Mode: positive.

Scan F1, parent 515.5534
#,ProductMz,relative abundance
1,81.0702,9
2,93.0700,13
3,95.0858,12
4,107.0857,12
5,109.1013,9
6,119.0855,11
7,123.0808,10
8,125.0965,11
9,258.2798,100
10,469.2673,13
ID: Possibly a dimer of the ion at 258.2798. By mass alone: 125.0965 C8H13O+, 123.0808 C8H11O+, 119.0855 C9H11+, 109.1013 C8H13+, 107.0857 C8H11+, 95.0858 C7H11+, 93.0700 C7H9+, 81.0702 C6H9+. RT 333 s.

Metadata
Species named by the depositors: Homo sapiens
Acquired on: Q Exactive
Setting: house
Extract: ethanol
Material: surface swab
Dataset: Homechem LCMS data
Accession: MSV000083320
